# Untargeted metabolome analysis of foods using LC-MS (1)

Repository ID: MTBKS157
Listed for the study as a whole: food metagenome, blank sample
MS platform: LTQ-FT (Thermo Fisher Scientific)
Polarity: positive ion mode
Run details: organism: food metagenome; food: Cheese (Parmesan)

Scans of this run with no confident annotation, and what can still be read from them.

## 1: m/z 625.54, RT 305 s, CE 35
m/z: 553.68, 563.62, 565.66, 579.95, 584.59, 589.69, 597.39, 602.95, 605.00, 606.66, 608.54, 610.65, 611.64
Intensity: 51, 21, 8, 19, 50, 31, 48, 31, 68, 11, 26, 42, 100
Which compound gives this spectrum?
Reads as inorganic or metal-containing ion.

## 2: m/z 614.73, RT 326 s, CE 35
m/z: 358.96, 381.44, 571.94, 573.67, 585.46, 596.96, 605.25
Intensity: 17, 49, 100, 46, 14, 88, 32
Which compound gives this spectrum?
Reads as inorganic or metal-containing ion.

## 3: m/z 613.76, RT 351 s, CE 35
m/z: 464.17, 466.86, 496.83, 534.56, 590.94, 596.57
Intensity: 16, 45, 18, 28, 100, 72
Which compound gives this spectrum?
Reads as inorganic or metal-containing ion.

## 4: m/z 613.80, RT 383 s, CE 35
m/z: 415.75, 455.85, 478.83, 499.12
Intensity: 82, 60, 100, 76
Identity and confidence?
Reads as inorganic or metal-containing ion.

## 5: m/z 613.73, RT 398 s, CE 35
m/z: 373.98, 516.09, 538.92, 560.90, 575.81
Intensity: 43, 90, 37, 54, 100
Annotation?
Reads as inorganic or metal-containing ion.

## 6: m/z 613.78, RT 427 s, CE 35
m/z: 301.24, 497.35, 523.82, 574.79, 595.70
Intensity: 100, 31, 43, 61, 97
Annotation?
Reads as inorganic or metal-containing ion.

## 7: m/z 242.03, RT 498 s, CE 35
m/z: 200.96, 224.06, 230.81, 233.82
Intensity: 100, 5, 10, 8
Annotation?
Reads as inorganic or metal-containing ion.

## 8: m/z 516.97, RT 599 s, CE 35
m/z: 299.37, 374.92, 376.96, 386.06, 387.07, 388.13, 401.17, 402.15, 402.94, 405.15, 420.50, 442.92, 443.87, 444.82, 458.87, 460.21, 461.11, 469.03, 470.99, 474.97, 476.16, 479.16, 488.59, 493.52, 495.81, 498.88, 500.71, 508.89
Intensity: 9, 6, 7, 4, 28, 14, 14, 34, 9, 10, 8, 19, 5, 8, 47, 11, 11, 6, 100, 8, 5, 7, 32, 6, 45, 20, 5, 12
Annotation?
Reads as inorganic or metal-containing ion. The spectrum may be mixed.

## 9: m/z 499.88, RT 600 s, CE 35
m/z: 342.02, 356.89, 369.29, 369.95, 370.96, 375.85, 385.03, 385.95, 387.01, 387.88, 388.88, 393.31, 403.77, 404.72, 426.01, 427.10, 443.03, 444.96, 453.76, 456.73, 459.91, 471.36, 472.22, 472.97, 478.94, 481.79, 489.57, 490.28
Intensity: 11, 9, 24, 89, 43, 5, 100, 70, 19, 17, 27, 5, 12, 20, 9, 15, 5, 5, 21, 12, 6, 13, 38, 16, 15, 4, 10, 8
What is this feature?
Reads as inorganic or metal-containing ion.

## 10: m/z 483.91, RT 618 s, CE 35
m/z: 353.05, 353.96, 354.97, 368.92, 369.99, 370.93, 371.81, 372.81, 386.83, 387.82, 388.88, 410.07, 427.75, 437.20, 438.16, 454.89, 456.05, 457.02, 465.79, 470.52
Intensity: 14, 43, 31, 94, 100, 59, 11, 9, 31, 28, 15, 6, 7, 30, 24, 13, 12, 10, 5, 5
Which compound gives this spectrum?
Reads as inorganic or metal-containing ion.

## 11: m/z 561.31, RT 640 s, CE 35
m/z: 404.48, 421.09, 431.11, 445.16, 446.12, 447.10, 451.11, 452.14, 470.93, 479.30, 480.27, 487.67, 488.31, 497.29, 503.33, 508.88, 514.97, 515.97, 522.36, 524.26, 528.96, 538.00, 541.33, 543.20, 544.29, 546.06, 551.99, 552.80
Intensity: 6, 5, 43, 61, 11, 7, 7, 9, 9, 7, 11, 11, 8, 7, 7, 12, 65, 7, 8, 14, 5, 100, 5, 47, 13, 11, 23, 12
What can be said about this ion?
Reads as multiply charged ion. Another ion of the same compound would help confirm this. The spectrum may be mixed.

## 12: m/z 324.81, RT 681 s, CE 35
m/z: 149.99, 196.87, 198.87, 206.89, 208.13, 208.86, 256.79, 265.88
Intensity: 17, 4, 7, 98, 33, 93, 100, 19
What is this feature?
Reads as inorganic or metal-containing ion.

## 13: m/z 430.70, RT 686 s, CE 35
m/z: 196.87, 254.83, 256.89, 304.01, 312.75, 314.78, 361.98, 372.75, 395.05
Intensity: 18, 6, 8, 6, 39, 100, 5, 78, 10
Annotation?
Reads as inorganic or metal-containing ion.

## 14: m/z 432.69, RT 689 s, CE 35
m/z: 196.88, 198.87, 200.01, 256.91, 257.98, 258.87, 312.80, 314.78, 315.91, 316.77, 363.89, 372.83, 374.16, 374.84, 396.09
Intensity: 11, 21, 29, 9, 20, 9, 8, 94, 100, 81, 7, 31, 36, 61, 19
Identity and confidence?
Reads as inorganic or metal-containing ion.

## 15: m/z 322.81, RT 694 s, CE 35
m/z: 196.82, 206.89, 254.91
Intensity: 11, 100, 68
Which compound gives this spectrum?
Reads as inorganic or metal-containing ion.

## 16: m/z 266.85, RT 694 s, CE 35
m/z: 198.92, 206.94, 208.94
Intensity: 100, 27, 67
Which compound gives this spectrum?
Reads as inorganic or metal-containing ion.

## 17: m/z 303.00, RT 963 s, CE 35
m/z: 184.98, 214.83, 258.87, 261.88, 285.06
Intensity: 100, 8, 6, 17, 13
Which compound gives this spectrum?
Reads as inorganic or metal-containing ion.

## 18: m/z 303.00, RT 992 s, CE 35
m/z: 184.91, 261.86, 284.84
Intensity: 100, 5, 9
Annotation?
Reads as inorganic or metal-containing ion.

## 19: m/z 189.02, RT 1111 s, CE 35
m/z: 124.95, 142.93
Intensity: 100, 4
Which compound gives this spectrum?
Reads as inorganic or metal-containing ion.
